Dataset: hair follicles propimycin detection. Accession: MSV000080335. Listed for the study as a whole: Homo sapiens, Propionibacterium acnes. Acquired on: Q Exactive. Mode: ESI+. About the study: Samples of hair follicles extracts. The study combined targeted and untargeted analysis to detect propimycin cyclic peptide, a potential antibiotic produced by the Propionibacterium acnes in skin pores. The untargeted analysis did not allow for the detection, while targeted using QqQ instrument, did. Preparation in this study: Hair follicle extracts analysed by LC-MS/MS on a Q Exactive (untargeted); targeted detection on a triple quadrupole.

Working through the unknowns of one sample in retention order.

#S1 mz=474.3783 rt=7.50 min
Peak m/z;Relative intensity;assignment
81.070;21;C6H9+
83.086;8;C6H11+
89.060;26;
93.070;8;C7H9+
95.085;22;C7H11+
97.065;6;C6H9O+
99.044;22;C5H7O2+
107.085;9;C8H11+
109.101;15;C8H13+
119.085;13;C9H11+
121.101;12;
123.117;8;
133.086;10;
133.101;13;C10H13+
135.117;7;
147.117;6;C11H15+
161.132;7;C12H17+
195.123;13;C8H19O5+
245.226;26;C18H29+
263.237;6;
307.262;100;
308.266;26;
ID: Ion C26H52NO6+, likely [M+NH4]+ of C26H48O6; structure open. A better scan would help confirm this. Confidence 0.75.

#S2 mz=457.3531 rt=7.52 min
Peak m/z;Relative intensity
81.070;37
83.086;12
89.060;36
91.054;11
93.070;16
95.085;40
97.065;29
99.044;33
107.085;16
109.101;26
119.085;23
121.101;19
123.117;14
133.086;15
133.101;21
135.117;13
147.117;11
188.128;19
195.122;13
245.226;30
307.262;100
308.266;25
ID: Candidate ion formulas, none certain: C26H49O6+ 0.67. The first would be C26H48O6 as [M+H]+. Assuming C26H49O6+: assigned ions: 307.262 C20H35O2+, 245.226 C18H29+, 195.122 C8H19O5+, 147.117 C11H15+, 133.101 C10H13+, 119.085 C9H11+, 109.101 C8H13+, 107.085 C8H11+, 99.044 C5H7O2+, 97.065 C6H9O+, 95.085 C7H11+, 93.070 C7H9+, 91.054 C7H7+, 83.086 C6H11+, 81.070 C6H9+.

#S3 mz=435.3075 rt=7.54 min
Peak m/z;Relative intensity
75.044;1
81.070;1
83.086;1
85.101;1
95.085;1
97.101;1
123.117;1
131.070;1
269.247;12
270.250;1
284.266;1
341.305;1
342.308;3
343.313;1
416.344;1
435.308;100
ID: Low-mass fragments fit 97.101 C7H13+, 95.085 C7H11+, 85.101 C6H13+, 81.070 C6H9+, 75.044 C3H7O2+. Candidate ion formulas, none certain: C24H44NaO5+ 0.31.

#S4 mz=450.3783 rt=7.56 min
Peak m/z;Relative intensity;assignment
75.044;18;C3H7O2+
81.070;12;C6H9+
83.086;9;C6H11+
85.028;26;C4H5O2+
85.101;10;C6H13+
89.060;3;
95.085;18;C7H11+
97.101;10;C7H13+
109.101;13;C8H13+
111.117;5;C8H15+
123.117;6;
131.070;15;C6H11O3+
137.132;3;
267.268;11;
283.263;100;
284.266;23;
341.305;49;C21H41O3+
342.308;14;
393.300;6;
415.342;36;C24H47O5+ loss of H2O + NH3
416.345;12;
447.347;2;
ID: Ion C24H52NO6+, likely [M+NH4]+ of C24H48O6; structure open. Likely class: Glycerolipids. Confidence 0.97.
Chance of each structure for C24H48O6 [M+NH4]+: 20% 3-(2,3-Dihydroxypropoxy)-2-hydroxypropyl stearate, CCCCCCCCCCCCCCCCCC(=O)OCC(O)COCC(O)CO; 4% CCCCCCCCCCCCCCCCCC(=O)OC(CO)COCC(O)CO; 76% none of these

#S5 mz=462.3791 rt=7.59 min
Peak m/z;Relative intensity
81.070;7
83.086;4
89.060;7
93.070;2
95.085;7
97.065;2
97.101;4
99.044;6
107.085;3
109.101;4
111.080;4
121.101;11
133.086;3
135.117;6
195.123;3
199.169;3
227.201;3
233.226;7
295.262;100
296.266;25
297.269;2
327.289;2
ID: Low-mass fragments fit 95.085 C7H11+, 89.060 C4H9O2+, 81.070 C6H9+. Candidate ion formulas, none certain: C25H52NO6+ 0.14.

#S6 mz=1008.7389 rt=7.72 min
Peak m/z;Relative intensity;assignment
83.086;5;C6H11+
85.101;16;C6H13+
87.044;20;C4H7O2+
89.060;100;C4H9O2+
90.063;4;
97.101;6;C7H13+
99.117;2;
107.070;3;
111.117;4;
117.091;13;C6H13O2+
131.070;5;C6H11O3+
133.086;55;C6H13O3+
134.089;4;
161.117;3;
175.096;4;C8H15O4+
177.112;18;C8H17O4+
221.139;3;
313.309;4;
447.347;7;C28H47O4+
448.352;2;
1008.743;3;C50H106NO18+ precursor
ID: [M+NH4]+ of C50H102O18; a weak lead is CCCCCCCCCCCCCCCCOCCOCCOCCOCCOCCOCCOCCOCCOCCOCCOCCOCCOCCOCCOCCOCCOCCO or something close to it. Confidence 0.56.
Chance of each structure for C50H102O18 [M+NH4]+: 56% CCCCCCCCCCCCCCCCOCCOCCOCCOCCOCCOCCOCCOCCOCCOCCOCCOCCOCCOCCOCCOCCOCCO; 44% none of these

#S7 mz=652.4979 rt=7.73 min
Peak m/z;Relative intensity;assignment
81.070;2;
89.060;11;
95.085;2;
133.086;7;
147.117;2;
177.112;2;
309.278;100;C20H37O2+
310.281;24;
337.023;7;
393.086;4;
469.117;3;
525.179;9;
581.242;18;
637.305;14;
ID: [M+NH4]+ of C34H66O10; a weak lead is CCCCCCCCC=CCCCCCCCC(=O)OCCOCCOCCOCCOCCOCCOCCOCCO or something close to it. Confidence 0.56.
Chance of each structure for C34H66O10 [M+NH4]+: 56% CCCCCCCCC=CCCCCCCCC(=O)OCCOCCOCCOCCOCCOCCOCCOCCO; 44% none of these

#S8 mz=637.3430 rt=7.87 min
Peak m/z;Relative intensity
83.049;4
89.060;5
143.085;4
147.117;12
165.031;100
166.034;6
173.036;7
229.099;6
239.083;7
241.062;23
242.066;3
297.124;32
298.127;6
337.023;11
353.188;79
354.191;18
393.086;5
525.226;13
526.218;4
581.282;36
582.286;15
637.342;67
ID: Precursor loses C4H8 to 581.282. Low-mass fragments fit 147.117 C11H15+.

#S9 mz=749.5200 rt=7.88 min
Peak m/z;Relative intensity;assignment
86.096;9;C5H12N+
125.000;4;C2H6O4P+
177.091;2;
184.073;100;C5H15NO4P+
185.077;9;
ID: A weak lead: SM 37:7;O3, C42H73N2O7P, [M+H]+. Confidence 0.59.

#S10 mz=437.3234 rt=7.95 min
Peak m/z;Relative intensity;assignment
81.070;1;C6H9+
93.070;1;C7H9+
95.086;1;C7H11+
109.101;1;C8H13+
121.101;1;
210.185;1;
437.323;100;C24H46NaO5+ precursor
ID: Ion formula probably C24H46NaO5+. Another ion of the same compound would help confirm this. Confidence 0.72.

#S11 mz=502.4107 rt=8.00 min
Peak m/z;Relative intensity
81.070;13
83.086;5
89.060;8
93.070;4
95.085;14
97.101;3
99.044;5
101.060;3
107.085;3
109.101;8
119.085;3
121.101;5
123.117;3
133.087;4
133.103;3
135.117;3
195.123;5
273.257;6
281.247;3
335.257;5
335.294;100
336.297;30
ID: Low-mass fragments fit 109.101 C8H13+, 95.085 C7H11+, 89.060 C4H9O2+, 81.070 C6H9+.

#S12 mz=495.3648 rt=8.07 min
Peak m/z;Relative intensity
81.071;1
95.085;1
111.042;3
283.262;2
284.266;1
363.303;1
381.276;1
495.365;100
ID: Low-mass fragments fit 95.085 C7H11+, 81.071 C6H9+. Candidate ion formulas, none certain: C27H52NaO6+ 0.22.

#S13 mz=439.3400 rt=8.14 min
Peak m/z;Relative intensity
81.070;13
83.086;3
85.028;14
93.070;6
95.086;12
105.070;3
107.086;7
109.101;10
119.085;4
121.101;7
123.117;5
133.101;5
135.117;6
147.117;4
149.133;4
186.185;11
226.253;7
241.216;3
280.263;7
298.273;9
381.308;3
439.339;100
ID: Low-mass fragments fit 149.133 C11H17+, 147.117 C11H15+, 133.101 C10H13+, 119.085 C9H11+, 109.101 C8H13+, 107.086 C8H11+, 105.070 C8H9+, 95.086 C7H11+, 93.070 C7H9+, 85.028 C4H5O2+, 83.086 C6H11+, 81.070 C6H9+. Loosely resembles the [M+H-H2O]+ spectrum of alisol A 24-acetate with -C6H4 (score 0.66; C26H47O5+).

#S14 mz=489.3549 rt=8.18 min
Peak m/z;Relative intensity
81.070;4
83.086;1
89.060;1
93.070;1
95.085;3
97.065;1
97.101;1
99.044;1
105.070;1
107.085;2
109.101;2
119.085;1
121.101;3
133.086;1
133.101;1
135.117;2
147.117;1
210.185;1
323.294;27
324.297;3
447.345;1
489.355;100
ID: Low-mass fragments fit 109.101 C8H13+, 107.085 C8H11+, 97.101 C7H13+, 95.085 C7H11+, 83.086 C6H11+, 81.070 C6H9+. Candidate ion formulas, none certain: C30H49O5+ 0.21; C25H49N2O7+ 0.10.

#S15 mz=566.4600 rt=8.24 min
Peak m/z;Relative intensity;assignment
89.060;4;
102.091;3;
123.117;4;
133.086;3;
311.294;100;C20H39O2+
312.297;24;
368.352;12;
ID: Likely CCCCCCCCCCCCCCCCCC(=O)OCCOCCOCCOCCOCCOCCO or a close isomer (C30H60O8, [M+NH4]+). Likely class: Fatty Acyls. Confidence 0.71.
Chance of each structure for C30H60O8 [M+NH4]+: 71% CCCCCCCCCCCCCCCCCC(=O)OCCOCCOCCOCCOCCOCCO; 29% none of these
